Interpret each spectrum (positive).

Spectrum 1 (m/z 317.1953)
m/z 81.070 intensidad 6 "C6H9+"
m/z 95.086 intensidad 5 "C7H11+"
m/z 97.065 intensidad 42 "C6H9O+"
m/z 99.044 intensidad 5 "C5H7O2+"
m/z 102.091 intensidad 8
m/z 123.081 intensidad 6
m/z 141.091 intensidad 100 "C8H13O2+ (C8H16O4 lost)"
m/z 155.071 intensidad 5 "C8H11O3+ (C8H18O3 lost)"
m/z 159.065 intensidad 3
m/z 159.101 intensidad 16 "C8H15O3+ (C8H14O3 lost)"
m/z 165.054 intensidad 10 "C9H9O3+ (C7H20O3 lost)"
m/z 176.092 intensidad 5
m/z 215.059 intensidad 5
m/z 216.123 intensidad 16
Result: Ion formula probably C16H29O6+. (p = 0.77). tR 1.2 min.

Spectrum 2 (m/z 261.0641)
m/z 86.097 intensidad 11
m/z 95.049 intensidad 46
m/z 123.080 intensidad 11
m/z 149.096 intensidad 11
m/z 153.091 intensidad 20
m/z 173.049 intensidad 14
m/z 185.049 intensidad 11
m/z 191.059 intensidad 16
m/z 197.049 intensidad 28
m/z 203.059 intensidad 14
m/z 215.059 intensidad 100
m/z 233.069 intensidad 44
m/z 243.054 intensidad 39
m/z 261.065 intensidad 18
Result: Likely metal adduct ion. (p = 0.63). tR 1.2 min.

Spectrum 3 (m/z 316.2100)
m/z 70.066 intensidad 8 "C4H8N+"
m/z 81.070 intensidad 12 "C6H9+"
m/z 84.081 intensidad 7 "C5H10N+"
m/z 97.065 intensidad 43 "C6H9O+"
m/z 102.091 intensidad 19 "C5H12NO+"
m/z 123.117 intensidad 10 "C9H15+ (C7H15NO5 lost)"
m/z 141.091 intensidad 100 "C8H13O2+ (C8H17NO3 lost)"
m/z 155.070 intensidad 8 "C8H11O3+ (C8H19NO2 lost)"
m/z 159.066 intensidad 12 "C7H11O4+ (C9H19NO lost)"
m/z 159.102 intensidad 13 "C8H15O3+ (C8H15NO2 lost)"
m/z 165.055 intensidad 10 "C9H9O3+ (C7H21NO2 lost)"
m/z 176.091 intensidad 8 "C7H14NO4+ (C9H16O lost)"
m/z 216.123 intensidad 48 "C10H18NO4+ (C6H12O lost)"
m/z 316.212 intensidad 59 "C16H30NO5+ (precursor)"
Result: Ion formula probably C16H30NO5+. (p = 0.73). tR 1.2 min.
Structure candidates for C16H29NO5 [M+H]+, most likely first: COC(=O)CCC(=O)OCCN1C(C)(C)CC(O)CC1(C)C 0.19; C=C(CC(=O)OC)OOCCN1C(C)(C)CC(O)CC1(C)C 0.11; not listed 0.70

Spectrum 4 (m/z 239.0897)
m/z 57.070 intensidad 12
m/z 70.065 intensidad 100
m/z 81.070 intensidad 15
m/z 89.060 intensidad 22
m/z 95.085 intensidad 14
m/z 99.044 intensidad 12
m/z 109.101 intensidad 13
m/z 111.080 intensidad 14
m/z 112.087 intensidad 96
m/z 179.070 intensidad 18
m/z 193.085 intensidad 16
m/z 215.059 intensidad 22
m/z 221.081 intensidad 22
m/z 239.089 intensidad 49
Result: Precursor loses CH2O2 to 193.085. Small ions: 109.101 C8H13+, 95.085 C7H11+, 89.060 C4H9O2+, 81.070 C6H9+, 70.065 C4H8N+, 57.070 C4H9+. Possible markers: 89.060 (polyethylene glycol unit), 70.065 (proline immonium). tR 1.2 min.

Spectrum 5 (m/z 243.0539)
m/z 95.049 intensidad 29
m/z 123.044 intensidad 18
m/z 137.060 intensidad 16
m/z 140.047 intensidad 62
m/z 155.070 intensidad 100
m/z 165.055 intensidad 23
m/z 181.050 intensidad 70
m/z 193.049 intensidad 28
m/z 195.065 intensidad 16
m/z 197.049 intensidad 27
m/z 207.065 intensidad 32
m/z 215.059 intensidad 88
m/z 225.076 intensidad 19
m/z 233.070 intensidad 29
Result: Precursor loses CO to 215.059, CH2O2 to 197.049. Formula candidates: C10H12ClN2O3+ 0.16. tR 1.2 min.

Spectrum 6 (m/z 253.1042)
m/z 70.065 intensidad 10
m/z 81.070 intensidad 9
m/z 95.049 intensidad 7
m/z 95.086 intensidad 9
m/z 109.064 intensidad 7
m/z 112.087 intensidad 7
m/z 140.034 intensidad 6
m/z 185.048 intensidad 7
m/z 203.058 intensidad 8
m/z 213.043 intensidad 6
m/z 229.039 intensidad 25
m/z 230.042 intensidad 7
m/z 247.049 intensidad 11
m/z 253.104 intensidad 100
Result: Small ions: 95.086 C7H11+, 81.070 C6H9+, 70.065 C4H8N+. Possible markers: 70.065 (proline immonium). tR 1.2 min.

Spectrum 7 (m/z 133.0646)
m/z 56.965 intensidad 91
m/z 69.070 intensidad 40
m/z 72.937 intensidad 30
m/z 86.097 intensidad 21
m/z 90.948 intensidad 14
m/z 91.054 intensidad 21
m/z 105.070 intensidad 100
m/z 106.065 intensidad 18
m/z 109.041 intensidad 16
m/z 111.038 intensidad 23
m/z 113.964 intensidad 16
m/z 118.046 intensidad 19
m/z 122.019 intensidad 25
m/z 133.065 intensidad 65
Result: Precursor loses CO to 105.070, C2H2O to 91.054. Small ions: 105.070 C8H9+, 91.054 C7H7+, 86.097 C5H12N+, 69.070 C5H9+. Possible markers: 91.054 (benzyl or tropylium), 86.097 (leucine or isoleucine immonium). tR 1.3 min.

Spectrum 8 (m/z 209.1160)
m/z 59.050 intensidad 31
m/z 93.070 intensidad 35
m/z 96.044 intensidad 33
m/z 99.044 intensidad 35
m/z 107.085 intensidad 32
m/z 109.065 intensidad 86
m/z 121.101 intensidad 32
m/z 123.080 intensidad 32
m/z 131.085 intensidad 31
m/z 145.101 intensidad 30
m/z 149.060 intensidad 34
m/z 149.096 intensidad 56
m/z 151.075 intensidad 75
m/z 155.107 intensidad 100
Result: Precursor loses CH2O2 + H2O to 145.101. Small ions: 145.101 C11H13+, 131.085 C10H11+, 107.085 C8H11+, 93.070 C7H9+, 59.050 C3H7O+. tR 1.3 min.

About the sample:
Organism: Homo sapiens
Acquired on: Q Exactive
Extract: ethanol-water (9:1)
Material: feces
Clinical group: healthy
Method: C18 positive ESI, Q Exactive
Project: Amerindians UrbanizationGradient
